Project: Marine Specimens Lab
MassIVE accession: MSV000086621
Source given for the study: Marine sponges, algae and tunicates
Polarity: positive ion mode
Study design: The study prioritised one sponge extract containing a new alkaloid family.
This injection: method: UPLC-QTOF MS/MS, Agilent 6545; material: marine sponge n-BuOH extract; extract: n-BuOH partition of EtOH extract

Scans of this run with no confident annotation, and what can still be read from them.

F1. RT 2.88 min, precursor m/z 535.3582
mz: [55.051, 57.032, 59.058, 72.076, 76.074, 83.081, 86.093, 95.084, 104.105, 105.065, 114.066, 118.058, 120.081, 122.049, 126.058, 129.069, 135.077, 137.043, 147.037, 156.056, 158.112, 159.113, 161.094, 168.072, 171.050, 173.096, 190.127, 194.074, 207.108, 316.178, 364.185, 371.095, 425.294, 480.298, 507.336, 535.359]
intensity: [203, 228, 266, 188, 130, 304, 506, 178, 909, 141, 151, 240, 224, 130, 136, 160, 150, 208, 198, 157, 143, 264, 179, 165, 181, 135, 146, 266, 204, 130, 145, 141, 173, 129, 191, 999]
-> Fragments with one fitting formula: 120.081 C8H10N+, 57.032 C3H5O+.

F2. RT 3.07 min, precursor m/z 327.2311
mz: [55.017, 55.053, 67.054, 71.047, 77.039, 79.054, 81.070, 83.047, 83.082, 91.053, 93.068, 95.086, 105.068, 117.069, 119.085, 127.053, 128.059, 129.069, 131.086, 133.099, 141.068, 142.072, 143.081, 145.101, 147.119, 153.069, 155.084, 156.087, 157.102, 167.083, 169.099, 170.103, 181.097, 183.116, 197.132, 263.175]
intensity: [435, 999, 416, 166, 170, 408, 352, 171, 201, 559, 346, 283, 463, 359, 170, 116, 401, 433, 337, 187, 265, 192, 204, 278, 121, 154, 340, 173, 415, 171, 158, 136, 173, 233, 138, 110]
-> Tentative composition C20H32NaO2+. A better scan would help confirm this.
Peak assignments: 55.017 C3H3O+; 55.053 C4H7+; 67.054 C5H7+; 77.039 C6H5+; 79.054 C6H7+; 81.070 C6H9+; 83.047 C3H8NaO+; 95.086 C7H11+; 117.069 C9H9+; 119.085 C9H11+; 129.069 C10H9+ loss of C10H23NaO2; 131.086 C10H11+ loss of C10H21NaO2; 145.101 C11H13+ loss of C9H19NaO2; 157.102 C12H13+ loss of C8H19NaO2

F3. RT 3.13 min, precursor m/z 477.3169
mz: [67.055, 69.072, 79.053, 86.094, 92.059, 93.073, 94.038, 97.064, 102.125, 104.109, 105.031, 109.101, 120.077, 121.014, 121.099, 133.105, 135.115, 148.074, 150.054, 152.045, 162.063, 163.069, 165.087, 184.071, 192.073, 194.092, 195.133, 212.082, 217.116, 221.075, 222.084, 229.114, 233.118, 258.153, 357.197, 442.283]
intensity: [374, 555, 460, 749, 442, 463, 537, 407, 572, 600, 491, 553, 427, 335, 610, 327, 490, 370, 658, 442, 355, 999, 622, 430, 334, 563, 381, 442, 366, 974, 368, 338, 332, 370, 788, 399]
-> Neutral losses: H2O + NH3 to 442.283. Fragments with one fitting formula: 109.101 C8H13+, 67.055 C5H7+.

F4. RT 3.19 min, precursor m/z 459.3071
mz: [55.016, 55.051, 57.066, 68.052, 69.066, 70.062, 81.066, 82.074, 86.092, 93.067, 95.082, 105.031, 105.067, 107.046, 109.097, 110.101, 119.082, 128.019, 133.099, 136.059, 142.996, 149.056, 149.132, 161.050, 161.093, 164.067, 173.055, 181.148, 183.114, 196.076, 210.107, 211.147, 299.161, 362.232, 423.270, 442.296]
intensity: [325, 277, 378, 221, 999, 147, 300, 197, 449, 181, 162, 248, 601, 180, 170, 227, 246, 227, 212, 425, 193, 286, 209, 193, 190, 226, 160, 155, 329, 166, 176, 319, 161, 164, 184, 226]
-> Fragments with one fitting formula: 173.055 C6H9N2O4+, 142.996 C5H3O5+.

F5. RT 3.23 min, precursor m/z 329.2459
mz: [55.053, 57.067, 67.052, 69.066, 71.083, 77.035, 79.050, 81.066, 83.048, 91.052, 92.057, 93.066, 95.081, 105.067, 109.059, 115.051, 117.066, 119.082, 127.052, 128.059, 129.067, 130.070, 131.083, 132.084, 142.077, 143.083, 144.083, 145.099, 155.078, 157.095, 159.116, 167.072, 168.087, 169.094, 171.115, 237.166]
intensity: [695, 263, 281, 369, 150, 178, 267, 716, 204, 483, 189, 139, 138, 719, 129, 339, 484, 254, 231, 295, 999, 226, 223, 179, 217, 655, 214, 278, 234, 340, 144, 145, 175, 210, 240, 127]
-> Tentative composition C22H33O2+. Much of the strong signal is not assigned to this ion.

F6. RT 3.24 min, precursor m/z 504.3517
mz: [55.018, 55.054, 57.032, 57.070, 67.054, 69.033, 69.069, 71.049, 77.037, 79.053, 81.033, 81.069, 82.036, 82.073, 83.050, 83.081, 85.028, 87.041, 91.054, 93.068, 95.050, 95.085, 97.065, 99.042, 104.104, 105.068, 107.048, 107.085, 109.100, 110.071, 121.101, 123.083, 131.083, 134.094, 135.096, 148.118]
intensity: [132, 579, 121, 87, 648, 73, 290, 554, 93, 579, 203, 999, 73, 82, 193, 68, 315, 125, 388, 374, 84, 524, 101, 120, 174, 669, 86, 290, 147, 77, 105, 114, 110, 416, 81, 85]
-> Fragments with one fitting formula: 95.085 C7H11+, 91.054 C7H7+, 85.028 C4H5O2+, 83.050 C5H7O+, 69.069 C5H9+, 67.054 C5H7+, 57.070 C4H9+, 55.054 C4H7+, 55.018 C3H3O+.

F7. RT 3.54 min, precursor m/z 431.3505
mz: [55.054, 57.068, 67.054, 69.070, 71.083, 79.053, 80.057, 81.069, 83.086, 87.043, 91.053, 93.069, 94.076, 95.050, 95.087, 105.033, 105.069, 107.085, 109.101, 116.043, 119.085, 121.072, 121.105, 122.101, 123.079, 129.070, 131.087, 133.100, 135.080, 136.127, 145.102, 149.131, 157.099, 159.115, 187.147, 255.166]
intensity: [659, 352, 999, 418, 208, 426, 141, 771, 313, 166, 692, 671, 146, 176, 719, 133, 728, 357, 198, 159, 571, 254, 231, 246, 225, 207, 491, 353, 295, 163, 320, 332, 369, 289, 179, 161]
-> Tentative composition C28H47O3+.
Peak assignments: 55.054 C4H7+; 57.068 C4H9+; 67.054 C5H7+; 69.070 C5H9+; 79.053 C6H7+; 81.069 C6H9+; 83.086 C6H11+; 87.043 C4H7O2+; 91.053 C7H7+; 93.069 C7H9+; 95.050 C6H7O+; 105.033 C7H5O+; 105.069 C8H9+; 107.085 C8H11+; 109.101 C8H13+; 119.085 C9H11+; 129.070 C10H9+; 131.087 C10H11+; 133.100 C10H13+; 135.080 C9H11O+; 145.102 C11H13+; 159.115 C12H15+; 187.147 C14H19+

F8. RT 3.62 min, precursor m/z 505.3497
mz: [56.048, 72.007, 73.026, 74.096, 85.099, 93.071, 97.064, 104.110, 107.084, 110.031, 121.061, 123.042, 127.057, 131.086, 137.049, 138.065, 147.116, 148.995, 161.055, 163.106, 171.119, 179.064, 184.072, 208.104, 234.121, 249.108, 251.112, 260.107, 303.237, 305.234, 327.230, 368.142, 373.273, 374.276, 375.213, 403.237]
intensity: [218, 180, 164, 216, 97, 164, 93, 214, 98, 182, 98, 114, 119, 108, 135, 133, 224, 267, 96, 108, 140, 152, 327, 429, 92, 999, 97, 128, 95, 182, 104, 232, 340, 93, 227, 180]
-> Fragments with one fitting formula: 163.106 C6H15N2O3+, 131.086 C10H11+, 93.071 C7H9+, 74.096 C4H12N+, 72.007 C2H2NO2+, 56.048 C3H6N+.

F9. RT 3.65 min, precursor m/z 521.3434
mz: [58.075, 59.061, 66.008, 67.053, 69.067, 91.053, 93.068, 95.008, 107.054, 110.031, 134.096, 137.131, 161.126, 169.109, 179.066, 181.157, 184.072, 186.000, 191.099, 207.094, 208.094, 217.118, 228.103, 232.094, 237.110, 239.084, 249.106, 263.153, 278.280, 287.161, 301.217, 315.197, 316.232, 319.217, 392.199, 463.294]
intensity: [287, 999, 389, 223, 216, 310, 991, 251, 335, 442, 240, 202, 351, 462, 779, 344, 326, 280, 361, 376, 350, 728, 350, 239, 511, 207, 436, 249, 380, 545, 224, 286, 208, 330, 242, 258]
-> Fragments with one fitting formula: 59.061 C2H7N2+.

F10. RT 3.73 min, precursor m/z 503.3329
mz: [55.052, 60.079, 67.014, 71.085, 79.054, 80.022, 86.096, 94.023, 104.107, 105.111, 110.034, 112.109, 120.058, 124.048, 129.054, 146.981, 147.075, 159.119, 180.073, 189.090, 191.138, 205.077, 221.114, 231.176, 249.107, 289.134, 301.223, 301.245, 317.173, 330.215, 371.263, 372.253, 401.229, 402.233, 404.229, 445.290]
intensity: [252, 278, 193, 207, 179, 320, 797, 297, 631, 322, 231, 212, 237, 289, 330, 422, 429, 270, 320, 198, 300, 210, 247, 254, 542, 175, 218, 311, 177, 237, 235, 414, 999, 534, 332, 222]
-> Fragments with one fitting formula: 104.107 C5H14NO+, 86.096 C5H12N+, 71.085 C5H11+, 60.079 C3H10N+.

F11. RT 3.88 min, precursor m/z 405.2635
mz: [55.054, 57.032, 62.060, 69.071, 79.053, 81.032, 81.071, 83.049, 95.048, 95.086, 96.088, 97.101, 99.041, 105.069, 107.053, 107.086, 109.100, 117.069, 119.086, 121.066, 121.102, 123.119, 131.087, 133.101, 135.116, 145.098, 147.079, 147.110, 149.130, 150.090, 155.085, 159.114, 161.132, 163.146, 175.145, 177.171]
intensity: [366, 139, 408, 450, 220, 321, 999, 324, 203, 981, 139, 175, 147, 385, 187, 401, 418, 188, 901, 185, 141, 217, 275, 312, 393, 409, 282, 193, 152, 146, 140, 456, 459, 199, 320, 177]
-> Tentative composition C24H37O5+.
Peak assignments: 55.054 C4H7+; 69.071 C5H9+; 79.053 C6H7+; 81.032 C5H5O+; 81.071 C6H9+; 83.049 C5H7O+; 95.048 C6H7O+; 95.086 C7H11+; 97.101 C7H13+; 105.069 C8H9+; 107.086 C8H11+; 109.100 C8H13+; 117.069 C9H9+; 119.086 C9H11+; 121.066 C8H9O+; 121.102 C9H13+; 131.087 C10H11+; 133.101 C10H13+; 135.116 C10H15+; 147.079 C10H11O+; 155.085 C12H11+; 161.132 C12H17+

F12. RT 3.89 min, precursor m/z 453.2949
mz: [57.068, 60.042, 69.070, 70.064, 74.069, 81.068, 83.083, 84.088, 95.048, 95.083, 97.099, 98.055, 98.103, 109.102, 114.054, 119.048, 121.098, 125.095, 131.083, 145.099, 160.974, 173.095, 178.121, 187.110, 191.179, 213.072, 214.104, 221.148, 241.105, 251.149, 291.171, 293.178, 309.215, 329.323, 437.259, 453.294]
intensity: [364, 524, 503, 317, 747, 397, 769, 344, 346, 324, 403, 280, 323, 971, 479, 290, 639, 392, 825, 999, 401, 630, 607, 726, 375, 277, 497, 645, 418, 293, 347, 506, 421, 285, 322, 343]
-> Fragments with one fitting formula: 109.102 C8H13+, 70.064 C4H8N+, 69.070 C5H9+.

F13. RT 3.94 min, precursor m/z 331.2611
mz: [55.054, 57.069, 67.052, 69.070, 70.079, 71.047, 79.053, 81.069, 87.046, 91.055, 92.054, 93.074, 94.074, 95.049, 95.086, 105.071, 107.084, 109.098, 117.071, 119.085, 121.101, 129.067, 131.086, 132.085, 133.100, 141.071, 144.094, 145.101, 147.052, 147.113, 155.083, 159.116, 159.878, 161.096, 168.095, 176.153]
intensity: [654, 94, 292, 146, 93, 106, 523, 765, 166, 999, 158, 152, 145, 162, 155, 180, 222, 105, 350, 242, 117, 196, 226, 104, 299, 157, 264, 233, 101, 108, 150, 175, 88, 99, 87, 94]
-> Ion C22H35O2+, likely [M+H]+ of C22H34O2; structure open.
Peak assignments: 55.054 C4H7+; 57.069 C4H9+; 69.070 C5H9+; 79.053 C6H7+; 81.069 C6H9+; 91.055 C7H7+; 95.049 C6H7O+; 95.086 C7H11+; 105.071 C8H9+; 107.084 C8H11+; 117.071 C9H9+; 119.085 C9H11+; 121.101 C9H13+; 131.086 C10H11+; 133.100 C10H13+ loss of C12H22O2; 141.071 C11H9+ loss of C11H26O2; 145.101 C11H13+ loss of C11H22O2; 159.116 C12H15+ loss of C10H20O2; 161.096 C11H13O+ loss of C11H22O
